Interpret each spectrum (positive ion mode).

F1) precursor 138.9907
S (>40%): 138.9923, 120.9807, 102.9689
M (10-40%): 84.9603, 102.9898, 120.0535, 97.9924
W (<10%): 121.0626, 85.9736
Reads as inorganic or metal-containing ion. It comes off at 1.4 min.

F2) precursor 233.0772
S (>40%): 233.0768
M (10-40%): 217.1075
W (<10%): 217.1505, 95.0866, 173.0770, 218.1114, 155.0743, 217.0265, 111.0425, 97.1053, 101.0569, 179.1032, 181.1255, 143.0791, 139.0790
Tentative composition C11H14NaO4+. This ion alone may not settle the call. It comes off at 1.4 min.

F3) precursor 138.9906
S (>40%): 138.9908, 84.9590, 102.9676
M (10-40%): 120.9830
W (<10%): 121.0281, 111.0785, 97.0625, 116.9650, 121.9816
Reads as inorganic or metal-containing ion. This scan alone may not settle the call. It comes off at 1.5 min.

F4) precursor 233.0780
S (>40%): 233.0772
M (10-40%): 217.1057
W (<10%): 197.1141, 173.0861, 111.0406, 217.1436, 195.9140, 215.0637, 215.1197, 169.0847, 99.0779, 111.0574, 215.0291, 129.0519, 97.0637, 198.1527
Tentative composition C11H14NaO4+. This ion alone may not settle the call. It comes off at 1.5 min.

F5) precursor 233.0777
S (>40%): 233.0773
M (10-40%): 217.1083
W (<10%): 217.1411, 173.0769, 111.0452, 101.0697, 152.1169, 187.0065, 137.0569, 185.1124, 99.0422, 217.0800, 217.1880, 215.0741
Tentative composition C11H14NaO4+. This ion alone may not settle the call. It comes off at 1.5 min.

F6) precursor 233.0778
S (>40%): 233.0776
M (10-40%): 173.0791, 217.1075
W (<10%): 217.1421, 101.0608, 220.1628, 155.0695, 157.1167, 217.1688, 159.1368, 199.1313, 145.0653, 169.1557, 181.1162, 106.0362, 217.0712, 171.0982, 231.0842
Tentative composition C11H14NaO4+. This ion alone may not settle the call. It comes off at 1.5 min.

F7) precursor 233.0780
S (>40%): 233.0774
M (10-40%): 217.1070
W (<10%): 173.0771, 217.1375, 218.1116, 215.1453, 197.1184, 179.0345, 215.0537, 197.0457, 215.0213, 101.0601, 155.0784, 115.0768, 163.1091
Tentative composition C11H14NaO4+. This ion alone may not settle the call. It comes off at 1.5 min.

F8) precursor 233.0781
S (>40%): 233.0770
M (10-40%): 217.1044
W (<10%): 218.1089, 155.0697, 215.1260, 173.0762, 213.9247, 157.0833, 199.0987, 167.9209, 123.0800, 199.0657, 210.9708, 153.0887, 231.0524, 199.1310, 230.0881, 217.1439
Tentative composition C11H14NaO4+. This ion alone may not settle the call. It comes off at 1.6 min.

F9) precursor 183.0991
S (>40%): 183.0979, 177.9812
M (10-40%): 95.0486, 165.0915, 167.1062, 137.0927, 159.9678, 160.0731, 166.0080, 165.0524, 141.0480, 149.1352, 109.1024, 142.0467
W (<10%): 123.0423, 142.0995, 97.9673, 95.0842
Ion C8H16NaO3+, likely [M+Na]+ of C8H16O3; structure open. It comes off at 1.6 min.

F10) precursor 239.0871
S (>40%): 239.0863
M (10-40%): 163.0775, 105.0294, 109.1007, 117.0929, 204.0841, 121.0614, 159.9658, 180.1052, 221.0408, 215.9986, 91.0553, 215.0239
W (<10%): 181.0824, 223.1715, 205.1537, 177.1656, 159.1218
Losses from the precursor: HPO3 to 159.1218. Low-mass fragments fit 109.1007 C8H13+, 91.0553 C7H7+. Often a marker: 91.0553 (benzyl or tropylium); isomers are possible. No formula scored well. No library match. It comes off at 1.6 min.

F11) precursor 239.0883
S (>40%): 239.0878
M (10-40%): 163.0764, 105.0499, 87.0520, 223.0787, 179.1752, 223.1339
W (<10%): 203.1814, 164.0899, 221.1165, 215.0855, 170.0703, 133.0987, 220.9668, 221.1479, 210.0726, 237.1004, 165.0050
Tentative composition C10H16NaO5+. This ion alone may not settle the call. It comes off at 1.7 min.

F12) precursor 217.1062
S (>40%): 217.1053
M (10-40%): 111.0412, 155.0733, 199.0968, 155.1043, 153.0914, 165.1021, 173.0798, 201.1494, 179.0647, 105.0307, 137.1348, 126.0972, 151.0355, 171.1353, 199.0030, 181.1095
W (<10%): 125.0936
Tentative composition C10H17O5+. This ion alone may not settle the call. It comes off at 1.7 min.

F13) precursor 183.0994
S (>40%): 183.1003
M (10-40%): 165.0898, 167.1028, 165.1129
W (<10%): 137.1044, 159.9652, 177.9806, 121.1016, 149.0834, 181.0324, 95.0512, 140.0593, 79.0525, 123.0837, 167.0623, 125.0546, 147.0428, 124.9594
Tentative composition C6H11N6O+. This scan alone may not settle the call. It comes off at 1.7 min.

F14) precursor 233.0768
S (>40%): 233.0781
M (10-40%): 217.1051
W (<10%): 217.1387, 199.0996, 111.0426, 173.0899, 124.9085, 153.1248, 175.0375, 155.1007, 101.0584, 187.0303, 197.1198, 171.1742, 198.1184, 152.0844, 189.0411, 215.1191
Tentative composition C11H14NaO4+. This ion alone may not settle the call. It comes off at 1.7 min.

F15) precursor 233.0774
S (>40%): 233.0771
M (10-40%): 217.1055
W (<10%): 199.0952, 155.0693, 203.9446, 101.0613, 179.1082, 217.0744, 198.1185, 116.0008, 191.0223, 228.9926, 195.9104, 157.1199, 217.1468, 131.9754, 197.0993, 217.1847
Tentative composition C11H14NaO4+. This ion alone may not settle the call. It comes off at 1.7 min.

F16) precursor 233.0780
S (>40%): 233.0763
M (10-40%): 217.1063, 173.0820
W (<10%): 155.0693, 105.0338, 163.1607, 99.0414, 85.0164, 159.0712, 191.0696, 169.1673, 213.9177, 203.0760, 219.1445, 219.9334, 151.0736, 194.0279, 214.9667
Tentative composition C11H14NaO4+. It comes off at 1.8 min.

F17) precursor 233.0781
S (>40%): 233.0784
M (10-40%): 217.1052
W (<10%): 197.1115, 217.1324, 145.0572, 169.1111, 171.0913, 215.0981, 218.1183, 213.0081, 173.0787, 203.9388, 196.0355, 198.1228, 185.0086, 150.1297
Tentative composition C11H14NaO4+. This ion alone may not settle the call. It comes off at 1.8 min.

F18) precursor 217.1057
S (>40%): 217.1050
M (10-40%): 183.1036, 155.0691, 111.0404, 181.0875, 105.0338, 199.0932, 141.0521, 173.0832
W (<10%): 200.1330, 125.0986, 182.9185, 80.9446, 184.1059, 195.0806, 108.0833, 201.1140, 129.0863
Tentative composition C10H17O5+. This ion alone may not settle the call. It comes off at 1.8 min.

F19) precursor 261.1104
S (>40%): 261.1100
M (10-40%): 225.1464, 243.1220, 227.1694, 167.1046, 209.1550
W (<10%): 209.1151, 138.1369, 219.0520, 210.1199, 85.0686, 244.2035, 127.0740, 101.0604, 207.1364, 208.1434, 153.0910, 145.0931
Tentative composition C13H18NaO4+. This ion alone may not settle the call. It comes off at 1.8 min.

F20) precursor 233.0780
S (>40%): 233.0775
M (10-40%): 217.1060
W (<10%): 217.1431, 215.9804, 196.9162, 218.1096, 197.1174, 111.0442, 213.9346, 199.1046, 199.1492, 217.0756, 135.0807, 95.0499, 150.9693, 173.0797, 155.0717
Tentative composition C11H14NaO4+. This ion alone may not settle the call. It comes off at 1.8 min.

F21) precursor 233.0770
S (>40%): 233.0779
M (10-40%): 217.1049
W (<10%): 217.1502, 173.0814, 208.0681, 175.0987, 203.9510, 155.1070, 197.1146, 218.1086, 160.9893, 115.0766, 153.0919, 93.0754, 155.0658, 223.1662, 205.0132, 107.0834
Tentative composition C11H14NaO4+. This ion alone may not settle the call. It comes off at 1.9 min.

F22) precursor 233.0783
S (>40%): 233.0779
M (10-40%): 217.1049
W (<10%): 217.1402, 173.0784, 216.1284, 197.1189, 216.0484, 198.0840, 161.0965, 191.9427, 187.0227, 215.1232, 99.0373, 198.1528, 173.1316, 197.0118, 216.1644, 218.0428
Tentative composition C11H14NaO4+. This ion alone may not settle the call. It comes off at 1.9 min.

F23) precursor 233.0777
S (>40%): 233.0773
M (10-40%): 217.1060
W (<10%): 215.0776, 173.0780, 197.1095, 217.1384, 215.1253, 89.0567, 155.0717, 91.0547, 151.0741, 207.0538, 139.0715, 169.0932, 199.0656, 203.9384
Tentative composition C11H14NaO4+. This ion alone may not settle the call. It comes off at 1.9 min.

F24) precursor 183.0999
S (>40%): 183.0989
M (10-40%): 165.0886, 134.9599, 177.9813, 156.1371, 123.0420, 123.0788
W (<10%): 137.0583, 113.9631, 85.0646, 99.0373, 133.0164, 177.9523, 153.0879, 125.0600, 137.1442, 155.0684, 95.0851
Losses from the precursor: H2O to 165.0886, C2H4 to 155.0684, C2H6O to 137.0583, C2H4O2 to 123.0788. Low-mass fragments fit 95.0851 C7H11+. No formula scored well. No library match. It comes off at 1.9 min.

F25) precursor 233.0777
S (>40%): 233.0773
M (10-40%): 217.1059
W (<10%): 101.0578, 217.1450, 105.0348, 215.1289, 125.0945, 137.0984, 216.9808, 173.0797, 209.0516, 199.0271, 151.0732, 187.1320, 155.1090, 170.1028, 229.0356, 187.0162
Tentative composition C11H14NaO4+. This ion alone may not settle the call. It comes off at 2.0 min.

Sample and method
Acquired on: maXis
Run type: blank
Data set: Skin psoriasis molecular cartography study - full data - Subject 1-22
Tags: Skin, Psoriasis
